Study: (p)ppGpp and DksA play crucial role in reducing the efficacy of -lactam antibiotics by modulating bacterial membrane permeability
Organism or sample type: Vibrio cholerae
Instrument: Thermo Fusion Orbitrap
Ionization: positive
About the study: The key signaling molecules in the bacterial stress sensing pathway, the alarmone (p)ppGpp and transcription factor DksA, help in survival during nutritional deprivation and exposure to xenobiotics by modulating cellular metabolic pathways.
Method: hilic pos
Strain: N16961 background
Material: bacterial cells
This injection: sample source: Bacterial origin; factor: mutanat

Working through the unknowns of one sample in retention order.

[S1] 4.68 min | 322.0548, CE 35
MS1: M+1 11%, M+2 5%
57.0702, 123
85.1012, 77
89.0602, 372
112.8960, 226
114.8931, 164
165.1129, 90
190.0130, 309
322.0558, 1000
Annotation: C10H13KN5O5+; most likely C10H13N5O5 as [M+K]+. No structure assigned. Another ion of the same compound would help confirm this. Estimated probability 0.81.
Assigned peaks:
  57.0702 C4H9+
  89.0602 C4H9O2+
  190.0130 C5H5KN5O+
  322.0558 C10H13KN5O5+ (precursor)

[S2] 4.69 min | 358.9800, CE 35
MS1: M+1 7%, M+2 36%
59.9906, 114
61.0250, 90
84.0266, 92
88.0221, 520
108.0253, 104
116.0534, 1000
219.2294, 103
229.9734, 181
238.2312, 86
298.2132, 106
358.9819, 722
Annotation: Reads as aluminium adduct ion (AlC15H8O7S+). Estimated probability 0.62.

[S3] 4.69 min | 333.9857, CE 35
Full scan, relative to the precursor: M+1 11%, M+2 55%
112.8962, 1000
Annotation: Likely inorganic or metal-containing ion. A better scan would help confirm this. Estimated probability 0.78.

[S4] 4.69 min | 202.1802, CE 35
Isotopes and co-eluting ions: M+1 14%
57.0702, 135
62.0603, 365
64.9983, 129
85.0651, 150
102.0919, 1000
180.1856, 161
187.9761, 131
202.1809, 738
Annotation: Likely 4-Hydroxy-1-(2-hydroxyethyl)-2,2,6,6-tetramethylpiperidine, CC1(C)CC(O)CC(C)(C)N1CCO (C11H23NO2, [M+H]+). Likely class: Piperidines. Estimated probability 0.76.
Assigned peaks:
  57.0702 C4H9+
  62.0603 C2H8NO+
  85.0651 C5H9O+
  102.0919 C5H12NO+
  202.1809 C11H24NO2+ (precursor)
Candidates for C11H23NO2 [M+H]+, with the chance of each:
  4-Hydroxy-1-(2-hydroxyethyl)-2,2,6,6-tetramethylpiperidine, CC1(C)CC(O)CC(C)(C)N1CCO: 76%
  1-(2-hydroxyethyl)-2,2,5,6-tetramethylpiperidin-4-ol, CC1C(O)CC(C)(C)N(CCO)C1C: 4%
  1-(2-hydroxyethyl)-2,2,5,5-tetramethylpiperidin-4-ol, CC1(C)CN(CCO)C(C)(C)CC1O: 4%
  other: 16%

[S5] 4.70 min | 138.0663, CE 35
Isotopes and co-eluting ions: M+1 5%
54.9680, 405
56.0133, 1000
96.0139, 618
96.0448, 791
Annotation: C6H8N3O+; most likely C6H7N3O as [M+H]+. No structure assigned. Estimated probability 0.81.
Assigned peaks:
  56.0133 C2H2NO+
  96.0448 C5H6NO+
Candidates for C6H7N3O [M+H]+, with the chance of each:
  6-aminonicotinamide, NC(=O)c1ccc(N)nc1: 34%
  picolinohydrazide, NNC(=O)c1ccccn1: 4%
  other: 62%

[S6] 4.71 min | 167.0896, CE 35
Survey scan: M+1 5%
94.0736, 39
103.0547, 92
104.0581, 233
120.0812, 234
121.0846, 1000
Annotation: Composition C9H12NO2+; not identified further. What was isolated is the M+1 isotope of that ion.

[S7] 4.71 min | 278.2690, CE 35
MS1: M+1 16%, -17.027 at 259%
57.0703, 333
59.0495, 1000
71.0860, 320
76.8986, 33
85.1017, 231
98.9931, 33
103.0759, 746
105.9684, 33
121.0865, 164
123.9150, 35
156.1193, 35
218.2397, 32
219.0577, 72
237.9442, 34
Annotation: [M+NH4]+ of C15H32O3; a weak lead is 1-[2-(2-methoxyethoxy)ethoxy]decane, CCCCCCCCCCOCCOCCOC or something close to it. Likely class: Organooxygen compounds. Estimated probability 0.52.
Assigned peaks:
  57.0703 C4H9+
  59.0495 C3H7O+
  71.0860 C5H11+
  85.1017 C6H13+
  103.0759 C5H11O2+
  121.0865 C5H13O3+
Candidates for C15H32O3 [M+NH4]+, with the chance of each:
  1-[2-(2-methoxyethoxy)ethoxy]decane, CCCCCCCCCCOCCOCCOC: 52%
  2-(1-decoxypropan-2-yloxy)ethanol, CCCCCCCCCCOCC(C)OCCO: 4%
  other: 44%

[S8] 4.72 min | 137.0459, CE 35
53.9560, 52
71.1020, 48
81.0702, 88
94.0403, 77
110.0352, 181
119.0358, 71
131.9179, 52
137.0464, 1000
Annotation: Tentatively Hypoxanthine, Oc1ncnc2nc[nH]c12 (C5H4N4O, [M+H]+). Likely class: Imidazopyrimidines. Estimated probability 0.65. The spectrum may be mixed.
Assigned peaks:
  94.0403 C4H4N3+
  110.0352 C4H4N3O+
  119.0358 C5H3N4+
  137.0464 C5H5N4O+ (precursor)
Candidates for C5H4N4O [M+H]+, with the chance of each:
  Hypoxanthine, Oc1ncnc2nc[nH]c12: 65%
  Allopurinol, Oc1ncnc2n[nH]cc12: 7%
  other: 28%
